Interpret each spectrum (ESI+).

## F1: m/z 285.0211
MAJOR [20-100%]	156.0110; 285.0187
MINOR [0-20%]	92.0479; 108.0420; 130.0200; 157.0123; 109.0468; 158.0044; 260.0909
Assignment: [M+H]+ of C10H9ClN4O2S; probably Sulfachloropyridazine, Nc1ccc(S(=O)(=O)Nc2ccc(Cl)nn2)cc1 or a near isomer. Class: Benzene and substituted derivatives. A better scan would help confirm this. Confidence 0.81. RT 2.7 min.
Fragment ions: 156.0110: C6H6NO2S+; 285.0187: C10H10ClN4O2S+ (precursor)
Possible structures for C10H9ClN4O2S [M+H]+ (probability): Sulfaclozine, Nc1ccc(S(=O)(=O)Nc2cncc(Cl)n2)cc1 0.30; Sulfachloropyridazine, Nc1ccc(S(=O)(=O)Nc2ccc(Cl)nn2)cc1 0.23; sulfachlorpyrazine, Nc1ccc(S(=O)(=O)Nc2cnc(Cl)cn2)cc1 0.03; none of these 0.44

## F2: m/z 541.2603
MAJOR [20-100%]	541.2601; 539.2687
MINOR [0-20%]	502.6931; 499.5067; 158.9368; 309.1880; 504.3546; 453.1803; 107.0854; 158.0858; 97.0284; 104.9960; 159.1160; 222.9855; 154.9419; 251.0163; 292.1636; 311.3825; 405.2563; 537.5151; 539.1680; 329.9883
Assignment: Ion formula probably C22H46KO12+. This ion alone may not settle the call. RT 2.8 min.

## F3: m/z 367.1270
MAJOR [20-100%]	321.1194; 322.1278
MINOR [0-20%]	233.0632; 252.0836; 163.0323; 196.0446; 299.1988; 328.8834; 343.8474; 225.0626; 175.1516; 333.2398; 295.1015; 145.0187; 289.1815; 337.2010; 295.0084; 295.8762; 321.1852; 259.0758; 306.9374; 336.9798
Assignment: Ion formula probably C18H18F3N2O3+. Confidence 0.54. RT 2.1 min.
Fragment ions: 163.0323: C2H6F3N2O3+; 225.0626: C11H8F3N2+; 259.0758: C15H12FO3+; 321.1194: C17H16F3N2O+ (CH2O2 lost); 322.1278: C17H17F3N2O+•

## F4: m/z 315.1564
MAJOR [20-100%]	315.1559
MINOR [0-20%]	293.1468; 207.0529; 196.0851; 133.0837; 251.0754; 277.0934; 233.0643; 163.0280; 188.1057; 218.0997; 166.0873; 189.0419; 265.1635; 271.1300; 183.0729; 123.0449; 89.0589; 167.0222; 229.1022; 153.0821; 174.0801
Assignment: Small ions: 89.0589 C4H9O2+. Commonly read as 89.0589 (polyethylene glycol unit), though other structures fit. No formula scored well. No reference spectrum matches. RT 2.9 min.

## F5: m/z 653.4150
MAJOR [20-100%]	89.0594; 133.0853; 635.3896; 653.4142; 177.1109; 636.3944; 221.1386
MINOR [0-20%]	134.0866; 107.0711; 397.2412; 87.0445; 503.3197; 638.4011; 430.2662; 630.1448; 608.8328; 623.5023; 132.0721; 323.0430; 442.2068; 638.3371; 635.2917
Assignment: Small ions: 107.0711 C4H11O3+, 89.0594 C4H9O2+, 87.0445 C4H7O2+. Commonly read as 89.0594 (polyethylene glycol unit), though other structures fit. No formula scored well. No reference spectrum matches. RT 3.0 min.

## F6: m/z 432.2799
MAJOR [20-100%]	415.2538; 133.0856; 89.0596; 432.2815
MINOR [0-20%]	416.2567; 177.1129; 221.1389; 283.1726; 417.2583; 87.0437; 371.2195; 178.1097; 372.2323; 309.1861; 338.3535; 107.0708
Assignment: [M+NH4]+ of C18H38O10, probably Nonaethylene glycol, OCCOCCOCCOCCOCCOCCOCCOCCOCCO. Class: Organooxygen compounds. Confidence 0.86. RT 2.6 min.
Fragment ions: 89.0596: C4H9O2+ (piece *CCOCCO); 133.0856: C6H13O3+ (piece *CCOCCOCCO); 221.1389: C10H21O5+ (piece *CCOCCOCCOCCOCCO); 415.2538: C18H39O10+ (NH3 lost); 432.2815: C18H42NO10+ (precursor)
Possible structures for C18H38O10 [M+NH4]+ (probability): Nonaethylene glycol, OCCOCCOCCOCCOCCOCCOCCOCCOCCO 0.86; none of these 0.14

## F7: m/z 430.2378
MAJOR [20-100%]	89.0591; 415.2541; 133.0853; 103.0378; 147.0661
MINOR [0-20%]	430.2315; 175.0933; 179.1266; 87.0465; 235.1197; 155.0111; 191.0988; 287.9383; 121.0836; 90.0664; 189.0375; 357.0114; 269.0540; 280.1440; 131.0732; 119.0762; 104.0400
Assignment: Small ions: 103.0378 C4H7O3+, 89.0591 C4H9O2+. Commonly read as 89.0591 (polyethylene glycol unit), though other structures fit. No formula scored well. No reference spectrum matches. RT 2.6 min.

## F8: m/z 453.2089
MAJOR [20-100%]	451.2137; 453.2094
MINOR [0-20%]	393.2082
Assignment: The ion is C18H38KO10+. This ion alone may not settle the call. Much of the strong signal is not assigned to this ion. RT 2.6 min.

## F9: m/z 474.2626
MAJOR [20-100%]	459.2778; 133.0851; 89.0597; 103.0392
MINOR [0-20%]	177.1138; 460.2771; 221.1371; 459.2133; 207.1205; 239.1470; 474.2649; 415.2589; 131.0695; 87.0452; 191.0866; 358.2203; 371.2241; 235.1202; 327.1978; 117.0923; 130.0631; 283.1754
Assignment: Small ions: 103.0392 C4H7O3+, 89.0597 C4H9O2+. Commonly read as 89.0597 (polyethylene glycol unit), though other structures fit. No formula scored well. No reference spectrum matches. RT 2.7 min.

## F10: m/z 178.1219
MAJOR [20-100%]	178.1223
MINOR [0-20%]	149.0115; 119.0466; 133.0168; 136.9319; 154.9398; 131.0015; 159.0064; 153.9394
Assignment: The ion is C11H16NO+. A better scan would help confirm this. RT 2.4 min.

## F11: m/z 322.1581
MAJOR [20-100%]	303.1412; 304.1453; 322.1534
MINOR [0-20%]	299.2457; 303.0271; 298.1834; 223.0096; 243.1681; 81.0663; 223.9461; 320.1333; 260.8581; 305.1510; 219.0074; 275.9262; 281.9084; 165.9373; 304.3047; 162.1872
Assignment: Candidate ion formulas, none certain: C16H24N3O2S+ (26% of fragment height). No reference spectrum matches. RT 2.0 min.

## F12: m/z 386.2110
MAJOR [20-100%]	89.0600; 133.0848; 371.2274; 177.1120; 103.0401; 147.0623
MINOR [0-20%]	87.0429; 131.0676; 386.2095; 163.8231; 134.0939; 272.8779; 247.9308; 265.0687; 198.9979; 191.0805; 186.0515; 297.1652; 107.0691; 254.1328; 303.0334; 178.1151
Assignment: Likely magnesium adduct ion: MgC13H34N2O9+. Confidence 0.74. RT 2.5 min.

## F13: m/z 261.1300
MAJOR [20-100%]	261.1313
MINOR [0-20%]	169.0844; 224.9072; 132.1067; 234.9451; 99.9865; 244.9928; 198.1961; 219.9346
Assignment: Ion formula probably C10H22NaO6+. This ion alone may not settle the call. RT 1.6 min.

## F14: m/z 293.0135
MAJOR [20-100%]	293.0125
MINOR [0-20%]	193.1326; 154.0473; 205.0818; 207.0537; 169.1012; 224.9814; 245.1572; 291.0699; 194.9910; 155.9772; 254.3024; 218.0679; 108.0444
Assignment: The ion is C9H10N4NaO2S2+. This ion alone may not settle the call. RT 2.4 min.

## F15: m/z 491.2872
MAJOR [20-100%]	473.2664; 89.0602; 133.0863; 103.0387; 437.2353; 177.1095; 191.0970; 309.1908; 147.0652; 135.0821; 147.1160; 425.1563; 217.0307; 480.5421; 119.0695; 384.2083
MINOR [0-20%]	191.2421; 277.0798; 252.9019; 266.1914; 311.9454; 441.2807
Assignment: Small ions: 147.1160 C11H15+, 133.0863 C6H13O3+, 119.0695 C5H11O3+, 103.0387 C4H7O3+, 89.0602 C4H9O2+. Commonly read as 133.0863 (polyethylene glycol unit), 89.0602 (polyethylene glycol unit), though other structures fit. No formula scored well. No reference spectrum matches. RT 2.7 min.

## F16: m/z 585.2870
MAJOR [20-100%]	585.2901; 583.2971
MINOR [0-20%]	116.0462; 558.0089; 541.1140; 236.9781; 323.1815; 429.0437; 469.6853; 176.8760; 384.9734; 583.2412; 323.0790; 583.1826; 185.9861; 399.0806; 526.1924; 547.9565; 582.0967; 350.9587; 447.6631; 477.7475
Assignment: Ion formula probably C24H50KO13+. A better scan would help confirm this. RT 2.9 min.

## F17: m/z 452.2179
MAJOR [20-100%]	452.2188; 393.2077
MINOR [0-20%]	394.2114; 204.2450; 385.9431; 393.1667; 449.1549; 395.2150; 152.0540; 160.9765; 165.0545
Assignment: Candidate ion formulas, none certain: C25H30N3O5+ (65% of fragment height). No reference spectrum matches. RT 2.6 min.

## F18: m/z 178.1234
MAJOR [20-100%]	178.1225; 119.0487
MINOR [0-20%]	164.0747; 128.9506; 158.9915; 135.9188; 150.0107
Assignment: The ion is C11H16NO+. A better scan would help confirm this. Confidence 0.97. RT 1.9 min.
Fragment ions: 119.0487: C8H7O+ (C3H9N lost); 178.1225: C11H16NO+ (precursor)
Possible structures for C11H16NO [M]+ (probability): (2-formylphenyl)methyl-trimethylazanium, C[N+](C)(C)Cc1ccccc1C=O 0.08; trimethyl-(4-methylbenzoyl)azanium, Cc1ccc(C(=O)[N+](C)(C)C)cc1 0.06; trimethyl(phenacyl)azanium, C[N+](C)(C)CC(=O)c1ccccc1 0.05; none of these 0.81

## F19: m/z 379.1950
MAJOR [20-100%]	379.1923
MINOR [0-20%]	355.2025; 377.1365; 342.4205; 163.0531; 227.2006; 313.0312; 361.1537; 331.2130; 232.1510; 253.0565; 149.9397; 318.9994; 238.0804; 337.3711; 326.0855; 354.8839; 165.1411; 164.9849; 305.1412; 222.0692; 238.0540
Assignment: Ion formula probably C16H28N4NaO5+. This ion alone may not settle the call. RT 2.2 min.

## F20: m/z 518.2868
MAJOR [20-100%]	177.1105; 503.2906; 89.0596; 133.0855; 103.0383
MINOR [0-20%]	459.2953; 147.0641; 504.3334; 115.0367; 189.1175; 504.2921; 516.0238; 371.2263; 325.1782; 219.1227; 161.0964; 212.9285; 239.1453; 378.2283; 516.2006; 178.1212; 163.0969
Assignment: Small ions: 103.0383 C4H7O3+, 89.0596 C4H9O2+. Commonly read as 89.0596 (polyethylene glycol unit), though other structures fit. No formula scored well. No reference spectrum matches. RT 2.8 min.

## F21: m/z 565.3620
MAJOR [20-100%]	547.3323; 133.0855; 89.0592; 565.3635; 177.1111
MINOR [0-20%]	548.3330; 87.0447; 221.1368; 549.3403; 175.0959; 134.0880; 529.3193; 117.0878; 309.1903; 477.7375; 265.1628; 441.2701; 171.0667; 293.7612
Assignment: Small ions: 89.0592 C4H9O2+, 87.0447 C4H7O2+. Commonly read as 89.0592 (polyethylene glycol unit), though other structures fit. No formula scored well. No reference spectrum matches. RT 2.8 min.

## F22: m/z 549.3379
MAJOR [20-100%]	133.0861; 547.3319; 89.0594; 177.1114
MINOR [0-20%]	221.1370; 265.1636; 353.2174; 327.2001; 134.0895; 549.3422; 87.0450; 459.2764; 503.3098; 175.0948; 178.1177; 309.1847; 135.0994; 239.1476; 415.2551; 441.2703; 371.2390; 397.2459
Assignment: Small ions: 133.0861 C6H13O3+, 89.0594 C4H9O2+. Commonly read as 133.0861 (polyethylene glycol unit), 89.0594 (polyethylene glycol unit), though other structures fit. No formula scored well. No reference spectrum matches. RT 2.9 min.

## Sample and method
Species: Homo sapiens
Acquired on: maXis
Study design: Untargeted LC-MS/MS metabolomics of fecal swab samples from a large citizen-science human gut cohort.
Material: feces
Extract: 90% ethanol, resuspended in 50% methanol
Clinical group: unhealthy (not otherwise specified)
Title: AmericanGut3K dataset
